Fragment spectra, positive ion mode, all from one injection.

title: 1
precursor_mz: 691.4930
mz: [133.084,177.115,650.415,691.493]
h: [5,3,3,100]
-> Best ion formula, uncertain: C35H72NaO11+. Another ion of the same compound would help confirm this. RT 586 s.

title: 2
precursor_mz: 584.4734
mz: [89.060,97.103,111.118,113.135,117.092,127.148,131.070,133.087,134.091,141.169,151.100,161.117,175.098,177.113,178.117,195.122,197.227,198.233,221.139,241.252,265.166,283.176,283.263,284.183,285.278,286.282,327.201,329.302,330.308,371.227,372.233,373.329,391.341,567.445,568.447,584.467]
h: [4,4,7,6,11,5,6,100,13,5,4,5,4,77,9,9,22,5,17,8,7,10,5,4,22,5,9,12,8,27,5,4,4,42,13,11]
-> [M+NH4]+ of C30H62O9; a weak lead is CCCCCCCCCCCCCCOCCOCCOCCOCCOCCOCCOCCOCCO or something close to it. Likely class: Organooxygen compounds. RT 563 s.
Possible structures for C30H62O9 [M+NH4]+ (probability): CCCCCCCCCCCCCCOCCOCCOCCOCCOCCOCCOCCOCCO 0.52; none of these 0.48
Peak formulas, by exact mass: 89.060 C4H9O2+; 111.118 C8H15+; 117.092 C6H13O2+; 127.148 C9H19+; 131.070 C6H11O3+; 161.117 C8H17O3+; 195.122 C8H19O5+; 197.227 C14H29+; 241.252 C16H33O+; 265.166 C12H25O6+; 283.176 C12H27O7+; 283.263 C18H35O2+; 284.183 C15H26NO4+; 285.278 C18H37O2+; 327.201 C14H31O8+; 371.227 C16H35O9+; 567.445 C30H63O9+ (NH3 lost); 584.467 C30H66NO9+ (precursor)

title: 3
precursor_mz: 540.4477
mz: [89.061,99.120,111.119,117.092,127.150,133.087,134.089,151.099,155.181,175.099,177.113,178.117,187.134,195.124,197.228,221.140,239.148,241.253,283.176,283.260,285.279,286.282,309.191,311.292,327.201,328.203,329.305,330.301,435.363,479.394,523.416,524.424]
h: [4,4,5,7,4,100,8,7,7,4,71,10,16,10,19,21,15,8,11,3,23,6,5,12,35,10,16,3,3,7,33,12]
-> Ion C28H62NO8+, likely [M+NH4]+ of C28H58O8; structure open. Likely class: Organooxygen compounds. This scan alone may not settle the call. RT 566 s.
Possible structures for C28H58O8 [M+NH4]+ (probability): CCCCCCCCCCCCCCOCCOCCOCCOCCOCCOCCOCCO 0.36; none of these 0.64
Peak formulas, by exact mass: 117.092 C6H13O2+; 155.181 C11H23+; 187.134 C10H19O3+; 195.124 C8H19O5+; 197.228 C14H29+; 239.148 C10H23O6+; 241.253 C16H33O+; 283.176 C12H27O7+; 285.279 C18H37O2+; 327.201 C14H31O8+; 479.394 C26H55O7+ (C2H7NO lost); 523.416 C28H59O8+ (NH3 lost)

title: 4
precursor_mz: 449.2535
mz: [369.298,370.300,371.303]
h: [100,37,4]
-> [M+Na]+ of C20H42O7S; probably 2-[2-(2-tetradecoxyethoxy)ethoxy]ethyl hydrogen sulfate, CCCCCCCCCCCCCCOCCOCCOCCOS(=O)(=O)O or a near isomer. RT 522 s.
Possible structures for C20H42O7S [M+Na]+ (probability): 2-[2-(2-tetradecoxyethoxy)ethoxy]ethyl hydrogen sulfate, CCCCCCCCCCCCCCOCCOCCOCCOS(=O)(=O)O 0.79; none of these 0.21
Peak formulas, by exact mass: 369.298 C20H42NaO4+ (SO3 lost)

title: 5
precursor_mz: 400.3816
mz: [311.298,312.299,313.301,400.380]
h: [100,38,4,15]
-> [M]+ of C24H50NO3; a weak lead is 2-hydroxyethyl-dimethyl-(2-octadecanoyloxyethyl)azanium, CCCCCCCCCCCCCCCCCC(=O)OCC[N+](C)(C)CCO or something close to it. RT 533 s.
Possible structures for C24H50NO3 [M]+ (probability): 2-hydroxyethyl-dimethyl-(2-octadecanoyloxyethyl)azanium, CCCCCCCCCCCCCCCCCC(=O)OCC[N+](C)(C)CCO 0.59; none of these 0.41
Peak formulas, by exact mass: 311.298 C20H39O2+ (C4H11NO lost); 400.380 C24H50NO3+ (precursor)

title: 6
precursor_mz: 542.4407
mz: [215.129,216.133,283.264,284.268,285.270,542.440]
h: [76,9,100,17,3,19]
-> Best ion formula, uncertain: C31H60NO6+. RT 523 s.
Possible structures for C31H60NO6 [M]+ (probability): CCCCCCCCCCCCCCCC(=O)OCC[N+](C)(C)CCOC(=O)CCCCCCCC(=O)O (in silico) 0.15; none of these 0.85
Peak formulas, by exact mass: 215.129 C11H19O4+; 283.264 C18H35O2+; 542.440 C31H60NO6+ (precursor)

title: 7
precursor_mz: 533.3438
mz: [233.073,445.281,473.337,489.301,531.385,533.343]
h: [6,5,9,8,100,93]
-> Best ion formula, uncertain: C26H54KO8+. Another ion of the same compound would help confirm this. RT 510 s.

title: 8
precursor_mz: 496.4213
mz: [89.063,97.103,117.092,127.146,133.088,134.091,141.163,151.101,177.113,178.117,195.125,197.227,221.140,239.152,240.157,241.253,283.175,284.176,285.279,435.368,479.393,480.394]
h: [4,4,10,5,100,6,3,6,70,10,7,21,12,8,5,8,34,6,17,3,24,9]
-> Ion C26H58NO7+, likely [M+NH4]+ of C26H54O7; structure open. This scan alone may not settle the call. RT 568 s.
Possible structures for C26H54O7 [M+NH4]+ (probability): 3,6,9,12,15,18-Hexaoxadotriacontan-1-ol, CCCCCCCCCCCCCCOCCOCCOCCOCCOCCOCCO 0.35; CCCCCCCCCCCCC(C)OCCOCCOCCOCCOCCOCCO (in silico) 0.06; none of these 0.59
Peak formulas, by exact mass: 117.092 C6H13O2+; 127.146 C9H19+; 197.227 C14H29+; 240.157 C13H22NO3+; 241.253 C16H33O+; 283.175 C12H27O7+; 479.393 C26H55O7+ (NH3 lost)

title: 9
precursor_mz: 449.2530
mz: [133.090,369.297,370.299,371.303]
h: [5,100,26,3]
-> [M+Na]+ of C20H42O7S; probably 2-[2-(2-tetradecoxyethoxy)ethoxy]ethyl hydrogen sulfate, CCCCCCCCCCCCCCOCCOCCOCCOS(=O)(=O)O or a near isomer. Likely class: Organic sulfuric acids and derivatives. RT 524 s.
Possible structures for C20H42O7S [M+Na]+ (probability): 2-[2-(2-tetradecoxyethoxy)ethoxy]ethyl hydrogen sulfate, CCCCCCCCCCCCCCOCCOCCOCCOS(=O)(=O)O 0.79; none of these 0.21
Peak formulas, by exact mass: 369.297 C20H42NaO4+ (SO3 lost)

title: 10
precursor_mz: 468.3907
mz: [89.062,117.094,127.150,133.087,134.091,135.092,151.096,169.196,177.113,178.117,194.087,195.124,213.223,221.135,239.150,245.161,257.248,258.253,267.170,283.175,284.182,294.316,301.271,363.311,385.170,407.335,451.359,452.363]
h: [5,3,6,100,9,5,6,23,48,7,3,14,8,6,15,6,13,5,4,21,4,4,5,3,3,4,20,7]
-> [M+NH4]+ of C24H50O7; a weak lead is Hexaethylene glycol monododecyl ether, CCCCCCCCCCCCOCCOCCOCCOCCOCCOCCO or something close to it. Likely class: Organooxygen compounds. RT 510 s.
Possible structures for C24H50O7 [M+NH4]+ (probability): Hexaethylene glycol monododecyl ether, CCCCCCCCCCCCOCCOCCOCCOCCOCCOCCO 0.53; none of these 0.47
Peak formulas, by exact mass: 127.150 C9H19+; 151.096 C6H15O4+; 169.196 C12H25+; 195.124 C8H19O5+; 213.223 C14H29O+; 239.150 C10H23O6+; 257.248 C16H33O2+; 283.175 C12H27O7+; 407.335 C22H47O6+ (C2H7NO lost); 451.359 C24H51O7+ (NH3 lost)

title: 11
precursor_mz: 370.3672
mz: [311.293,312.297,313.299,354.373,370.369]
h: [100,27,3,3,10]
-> [M]+ of C23H48NO2; probably Choline stearate, CCCCCCCCCCCCCCCCCC(=O)OCC[N+](C)(C)C or a near isomer. Likely class: Organonitrogen compounds. RT 554 s.
Possible structures for C23H48NO2 [M]+ (probability): Choline stearate, CCCCCCCCCCCCCCCCCC(=O)OCC[N+](C)(C)C 0.80; none of these 0.20
Peak formulas, by exact mass: 311.293 C20H39O2+ (C3H9N lost); 370.369 C23H48NO2+ (precursor)

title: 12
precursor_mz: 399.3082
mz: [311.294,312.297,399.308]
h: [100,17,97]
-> [M+Na]+ of C21H44O5; a weak lead is 2-[2-[2-(2-tridecan-7-yloxyethoxy)ethoxy]ethoxy]ethanol, CCCCCCC(CCCCCC)OCCOCCOCCOCCO or something close to it. Another ion of the same compound would help confirm this. RT 543 s.
Peak formulas, by exact mass: 311.294 C20H39O2+ (CH5NaO3 lost); 399.308 C21H44NaO5+ (precursor)

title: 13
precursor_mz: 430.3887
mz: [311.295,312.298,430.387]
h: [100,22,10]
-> [M]+ of C25H52NO4; a weak lead is bis(2-hydroxyethyl)-methyl-(2-octadecanoyloxyethyl)azanium, CCCCCCCCCCCCCCCCCC(=O)OCC[N+](C)(CCO)CCO or something close to it. RT 524 s.
Possible structures (probability): bis(2-hydroxyethyl)-methyl-(2-octadecanoyloxyethyl)azanium, CCCCCCCCCCCCCCCCCC(=O)OCC[N+](C)(CCO)CCO as [M]+ 0.62; 2-(2-prop-2-enoxyethoxy)ethyl octadecanoate, C=CCOCCOCCOC(=O)CCCCCCCCCCCCCCCCC as [M+NH4]+ 0.04; 2-[2-[2-(methylamino)ethoxy]ethoxy]ethyl octadecanoate, CCCCCCCCCCCCCCCCCC(=O)OCCOCCOCCNC as [M+H]+ 0.03; none of these 0.31
Peak formulas, by exact mass: 311.295 C20H39O2+; 430.387 C25H52NO4+ (precursor)

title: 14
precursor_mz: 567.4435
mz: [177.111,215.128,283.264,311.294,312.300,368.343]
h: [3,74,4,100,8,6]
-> Ion C30H63O9+, likely [M+H]+ of C30H62O9; structure open. This scan alone may not settle the call. RT 567 s.
Possible structures for C30H62O9 [M+H]+ (probability): CCCCCCCCCCCCCCOCCOCCOCCOCCOCCOCCOCCOCCO 0.35; none of these 0.65
Peak formulas, by exact mass: 215.128 C11H19O4+; 311.294 C20H39O2+

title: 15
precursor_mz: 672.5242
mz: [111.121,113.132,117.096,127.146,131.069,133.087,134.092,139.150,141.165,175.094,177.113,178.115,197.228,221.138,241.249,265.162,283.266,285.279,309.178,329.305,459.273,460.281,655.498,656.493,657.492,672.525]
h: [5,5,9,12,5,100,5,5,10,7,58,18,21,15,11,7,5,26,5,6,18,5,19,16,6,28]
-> [M+NH4]+ of C34H70O11; a weak lead is CCCCCCCCCCCCCCOCCOCCOCCOCCOCCOCCOCCOCCOCCOCCO or something close to it. Likely class: Organooxygen compounds. RT 560 s.
Possible structures for C34H70O11 [M+NH4]+ (probability): CCCCCCCCCCCCCCOCCOCCOCCOCCOCCOCCOCCOCCOCCOCCO 0.51; none of these 0.49
Peak formulas, by exact mass: 113.132 C8H17+; 131.069 C6H11O3+; 141.165 C10H21+; 197.228 C14H29+; 283.266 C18H35O2+; 285.279 C18H37O2+; 329.305 C20H41O3+; 655.498 C34H71O11+ (NH3 lost); 656.493 C33H70NO11+ (CH4 lost); 672.525 C34H74NO11+ (precursor)

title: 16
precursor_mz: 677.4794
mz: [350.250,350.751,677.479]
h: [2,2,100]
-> The ion is C34H70NaO11+. Another ion of the same compound would help confirm this. RT 562 s.

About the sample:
Study organism: Homo sapiens
MS platform: maXis
Health: no asthma
Material: child mattress dust
Data set: Mattress Dust
